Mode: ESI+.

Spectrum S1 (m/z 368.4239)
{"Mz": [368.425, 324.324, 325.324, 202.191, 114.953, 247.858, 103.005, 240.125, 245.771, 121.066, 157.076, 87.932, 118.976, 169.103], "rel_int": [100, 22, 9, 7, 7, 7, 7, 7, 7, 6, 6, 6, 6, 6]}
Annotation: Fragments with one fitting formula: 157.076 C10H9N2+, 121.066 C8H9O+. Retention 428 s.

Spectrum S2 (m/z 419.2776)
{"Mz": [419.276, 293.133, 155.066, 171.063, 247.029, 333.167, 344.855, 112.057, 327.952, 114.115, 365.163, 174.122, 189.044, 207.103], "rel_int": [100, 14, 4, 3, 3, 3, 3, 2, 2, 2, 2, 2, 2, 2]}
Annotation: Unassigned. Retention 365 s.

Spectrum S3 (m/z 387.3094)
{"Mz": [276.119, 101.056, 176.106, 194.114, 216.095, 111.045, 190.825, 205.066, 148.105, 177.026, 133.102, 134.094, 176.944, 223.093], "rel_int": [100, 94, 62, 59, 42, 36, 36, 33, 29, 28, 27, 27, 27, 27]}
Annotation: Fragments with one fitting formula: 133.102 C10H13+. Retention 391 s.

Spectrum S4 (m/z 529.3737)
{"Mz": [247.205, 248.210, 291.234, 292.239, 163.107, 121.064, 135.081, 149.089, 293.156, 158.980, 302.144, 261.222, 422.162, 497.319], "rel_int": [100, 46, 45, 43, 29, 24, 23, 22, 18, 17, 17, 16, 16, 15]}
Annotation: Fragments with one fitting formula: 163.107 C6H15N2O3+, 135.081 C9H11O+. Retention 365 s.

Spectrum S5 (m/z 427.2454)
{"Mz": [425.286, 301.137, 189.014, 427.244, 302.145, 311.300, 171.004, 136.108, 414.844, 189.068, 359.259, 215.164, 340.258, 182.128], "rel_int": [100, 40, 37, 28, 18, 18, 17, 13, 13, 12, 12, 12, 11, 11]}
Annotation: Best ion formula, uncertain: C24H36NaO5+. Some main peaks are unassigned, so the spectrum may be mixed. Retention 413 s.

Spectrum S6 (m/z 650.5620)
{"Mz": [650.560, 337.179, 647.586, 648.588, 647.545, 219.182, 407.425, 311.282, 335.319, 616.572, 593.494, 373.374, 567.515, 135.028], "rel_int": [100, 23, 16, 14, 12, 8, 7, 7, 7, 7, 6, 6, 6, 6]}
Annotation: Neutral losses: H2S to 616.572. Retention 422 s.

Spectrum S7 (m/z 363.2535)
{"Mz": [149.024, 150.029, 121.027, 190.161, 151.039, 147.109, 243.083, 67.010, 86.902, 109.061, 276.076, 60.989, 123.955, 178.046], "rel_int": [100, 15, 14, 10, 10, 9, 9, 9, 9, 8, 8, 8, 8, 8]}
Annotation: [M+H]+ of C22H34O4; a weak lead is Diheptyl phthalate, CCCCCCCOC(=O)c1ccccc1C(=O)OCCCCCCC or something close to it. Retention 444 s.
Possible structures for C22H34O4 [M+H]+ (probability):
- Diheptyl phthalate, CCCCCCCOC(=O)c1ccccc1C(=O)OCCCCCCC 0.07
- Diisoheptyl phthalate, CC(C)CCCCOC(=O)c1ccccc1C(=O)OCCCCC(C)C 0.05
- 2-O-heptan-4-yl 1-O-heptyl benzene-1,2-dicarboxylate, CCCCCCCOC(=O)c1ccccc1C(=O)OC(CCC)CCC 0.03
- none of these 0.85
Fragment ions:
- 151.039 C8H7O3+
- 149.024 C8H5O3+
- 121.027 C7H5O2+

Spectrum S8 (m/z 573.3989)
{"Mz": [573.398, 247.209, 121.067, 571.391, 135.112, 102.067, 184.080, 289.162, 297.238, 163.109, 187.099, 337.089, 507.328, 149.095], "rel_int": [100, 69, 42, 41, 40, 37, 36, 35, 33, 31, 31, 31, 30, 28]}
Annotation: Ion formula C31H57O9+; adduct and structure open. This ion alone may not settle the call. Some main peaks are unassigned, so the spectrum may be mixed. Retention 365 s.

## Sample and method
Mass spectrometer: maXis
Study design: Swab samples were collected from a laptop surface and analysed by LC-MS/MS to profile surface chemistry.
Sample metadata: run type: blank
Title: laptop v3
Tags: Laptop
